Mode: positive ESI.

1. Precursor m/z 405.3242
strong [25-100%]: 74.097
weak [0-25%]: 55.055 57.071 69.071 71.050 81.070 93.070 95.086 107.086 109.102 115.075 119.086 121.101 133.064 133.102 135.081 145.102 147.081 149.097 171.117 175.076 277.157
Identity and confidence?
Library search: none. No confident formula. Low-mass fragments fit 171.117 C13H15+, 133.102 C10H13+, 121.101 C9H13+, 119.086 C9H11+, 109.102 C8H13+, 95.086 C7H11+, 93.070 C7H9+, 81.070 C6H9+, 74.097 C4H12N+. RT 10.2 min.

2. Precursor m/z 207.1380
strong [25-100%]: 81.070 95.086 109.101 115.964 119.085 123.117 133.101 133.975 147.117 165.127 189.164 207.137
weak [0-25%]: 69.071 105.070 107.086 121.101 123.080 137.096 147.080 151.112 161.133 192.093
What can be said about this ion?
Ion formula C13H19O2+; adduct and structure open. RT 10.2 min.
Assigned peaks: m/z 207.137 C13H19O2+ (precursor) | m/z 165.127 C11H17O+ | m/z 161.133 C12H17+ | m/z 151.112 C10H15O+ | m/z 147.117 C11H15+ | m/z 147.080 C10H11O+ | m/z 137.096 C9H13O+ | m/z 133.101 C10H13+ | m/z 123.117 C9H15+ | m/z 123.080 C8H11O+ | m/z 121.101 C9H13+ | m/z 119.085 C9H11+ | m/z 109.101 C8H13+ | m/z 107.086 C8H11+ | m/z 105.070 C8H9+ | m/z 95.086 C7H11+ | m/z 81.070 C6H9+ | m/z 69.071 C5H9+

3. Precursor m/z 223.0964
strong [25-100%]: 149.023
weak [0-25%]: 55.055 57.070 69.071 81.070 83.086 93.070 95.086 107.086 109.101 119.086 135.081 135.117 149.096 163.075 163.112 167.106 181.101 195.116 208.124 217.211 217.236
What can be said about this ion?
[M+H]+ of C12H14O4; probably Monobutyl phthalate, CCCCOC(=O)c1ccccc1C(=O)O or a near isomer. Likely class: Benzene and substituted derivatives. RT 10.2 min.
Ranked candidates for C12H14O4 [M+H]+: Monobutyl phthalate, CCCCOC(=O)c1ccccc1C(=O)O (0.45) | Diethyl phthalate, CCOC(=O)c1ccccc1C(=O)OCC (0.03) | other (0.52)
Assigned peaks: m/z 163.075 C10H11O2+ | m/z 149.096 C10H13O+ | m/z 149.023 C8H5O3+ | m/z 135.117 C10H15+ | m/z 135.081 C9H11O+ | m/z 119.086 C9H11+ | m/z 109.101 C8H13+ | m/z 107.086 C8H11+ | m/z 95.086 C7H11+ | m/z 93.070 C7H9+ | m/z 83.086 C6H11+ | m/z 81.070 C6H9+ | m/z 69.071 C5H9+ | m/z 57.070 C4H9+ | m/z 55.055 C4H7+

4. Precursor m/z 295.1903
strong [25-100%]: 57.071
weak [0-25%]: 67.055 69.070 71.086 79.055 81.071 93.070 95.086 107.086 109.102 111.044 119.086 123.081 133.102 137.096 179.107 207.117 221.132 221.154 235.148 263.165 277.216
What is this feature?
Likely formula C17H26O4 ([M+H]+, ion C17H27O4+). RT 10.3 min.
Assigned peaks: m/z 221.154 C14H21O2+ | m/z 179.107 C11H15O2+ | m/z 95.086 C7H11+ | m/z 93.070 C7H9+ | m/z 81.071 C6H9+ | m/z 67.055 C5H7+ | m/z 57.071 C4H9+

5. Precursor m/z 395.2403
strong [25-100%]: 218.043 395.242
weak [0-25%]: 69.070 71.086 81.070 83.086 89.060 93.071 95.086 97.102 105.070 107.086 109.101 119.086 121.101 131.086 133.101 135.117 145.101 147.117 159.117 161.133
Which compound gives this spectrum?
Likely formula C20H36O6 ([M+Na]+, ion C20H36NaO6+). This scan alone may not settle the call. RT 10.5 min.
Assigned peaks: m/z 395.242 C20H36NaO6+ (precursor) | m/z 161.133 C12H17+ | m/z 159.117 C12H15+ | m/z 147.117 C11H15+ | m/z 145.101 C11H13+ | m/z 135.117 C10H15+ | m/z 133.101 C10H13+ | m/z 131.086 C10H11+ | m/z 121.101 C9H13+ | m/z 119.086 C9H11+ | m/z 109.101 C8H13+ | m/z 107.086 C8H11+ | m/z 105.070 C8H9+ | m/z 97.102 C7H13+ | m/z 95.086 C7H11+ | m/z 93.071 C7H9+ | m/z 89.060 C4H9O2+ | m/z 83.086 C6H11+ | m/z 81.070 C6H9+ | m/z 71.086 C5H11+ | m/z 69.070 C5H9+

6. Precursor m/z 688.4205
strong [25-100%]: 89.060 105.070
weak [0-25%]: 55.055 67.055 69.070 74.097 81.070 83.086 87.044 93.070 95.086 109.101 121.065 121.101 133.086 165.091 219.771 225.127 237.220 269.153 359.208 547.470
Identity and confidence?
Tentative composition C42H58NO7+. RT 10.5 min.
Assigned peaks: m/z 359.208 C18H31O7+ | m/z 225.127 C16H17O+ | m/z 165.091 C10H13O2+ | m/z 121.101 C9H13+ | m/z 121.065 C8H9O+ | m/z 109.101 C8H13+ | m/z 105.070 C8H9+ | m/z 95.086 C7H11+ | m/z 93.070 C7H9+ | m/z 87.044 C4H7O2+ | m/z 83.086 C6H11+ | m/z 81.070 C6H9+ | m/z 74.097 C4H12N+ | m/z 69.070 C5H9+ | m/z 67.055 C5H7+ | m/z 55.055 C4H7+

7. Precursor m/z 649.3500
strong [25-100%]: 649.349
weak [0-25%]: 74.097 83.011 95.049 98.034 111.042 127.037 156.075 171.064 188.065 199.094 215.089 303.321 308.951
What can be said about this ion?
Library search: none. No confident formula. Low-mass fragments fit 95.049 C6H7O+, 74.097 C4H12N+. RT 10.5 min.

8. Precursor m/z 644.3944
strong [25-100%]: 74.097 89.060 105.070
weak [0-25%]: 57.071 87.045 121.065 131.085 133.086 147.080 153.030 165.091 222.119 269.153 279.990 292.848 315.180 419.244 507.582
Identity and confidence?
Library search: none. No confident formula. Low-mass fragments fit 165.091 C10H13O2+, 133.086 C6H13O3+, 121.065 C8H9O+, 105.070 C8H9+, 89.060 C4H9O2+, 74.097 C4H12N+. RT 10.6 min.

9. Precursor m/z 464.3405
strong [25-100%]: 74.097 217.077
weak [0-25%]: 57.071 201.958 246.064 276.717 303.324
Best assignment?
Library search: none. Tentative formulas, best first: C24H50NO5S+, score 0.18. Low-mass fragments fit 74.097 C4H12N+. RT 10.7 min.

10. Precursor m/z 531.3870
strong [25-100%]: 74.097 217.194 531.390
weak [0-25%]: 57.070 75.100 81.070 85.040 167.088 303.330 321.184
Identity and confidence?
Ion formula C27H56NaO8+; adduct and structure open. This ion alone may not settle the call. RT 10.7 min.

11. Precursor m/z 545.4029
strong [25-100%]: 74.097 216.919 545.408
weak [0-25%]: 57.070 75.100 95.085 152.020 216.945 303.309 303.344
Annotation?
Tentative composition C28H58NaO8+. This ion alone may not settle the call. Much of the strong signal is not assigned to this ion. RT 10.9 min.

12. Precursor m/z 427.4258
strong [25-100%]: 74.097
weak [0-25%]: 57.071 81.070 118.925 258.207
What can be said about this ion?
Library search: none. Tentative formulas, best first: C26H55N2O2+, score 0.50. If right, neutral C26H54N2O2, [M+H]+. Under C26H55N2O2+: main product ions: 81.070 C6H9+, 74.097 C4H12N+, 57.071 C4H9+. RT 10.9 min.

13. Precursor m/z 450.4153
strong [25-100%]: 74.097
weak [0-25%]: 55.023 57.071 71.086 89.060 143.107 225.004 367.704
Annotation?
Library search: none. No confident formula. Low-mass fragments fit 143.107 C8H15O2+, 74.097 C4H12N+. RT 11.0 min.

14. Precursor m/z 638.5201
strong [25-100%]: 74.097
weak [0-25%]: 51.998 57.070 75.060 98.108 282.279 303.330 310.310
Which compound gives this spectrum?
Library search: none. No confident formula. Low-mass fragments fit 74.097 C4H12N+, 57.070 C4H9+. RT 11.1 min.

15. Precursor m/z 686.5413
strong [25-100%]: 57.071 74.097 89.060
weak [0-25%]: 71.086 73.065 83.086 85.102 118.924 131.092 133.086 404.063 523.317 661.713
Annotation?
Tentative composition C35H76NO11+. RT 11.1 min.
Assigned peaks: m/z 133.086 C6H13O3+ | m/z 89.060 C4H9O2+ | m/z 85.102 C6H13+ | m/z 83.086 C6H11+ | m/z 71.086 C5H11+ | m/z 57.071 C4H9+

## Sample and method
Source given for the study: environmental samples
Acquired on: Q Exactive HF
Study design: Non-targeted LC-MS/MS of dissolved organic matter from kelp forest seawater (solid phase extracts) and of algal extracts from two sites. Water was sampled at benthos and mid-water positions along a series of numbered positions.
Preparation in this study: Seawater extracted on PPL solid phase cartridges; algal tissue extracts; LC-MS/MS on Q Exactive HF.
Extract: PPL solid phase extraction
Setting: kelp forest site 1
Material: seawater dissolved organic matter
Water position: Benthos
Title: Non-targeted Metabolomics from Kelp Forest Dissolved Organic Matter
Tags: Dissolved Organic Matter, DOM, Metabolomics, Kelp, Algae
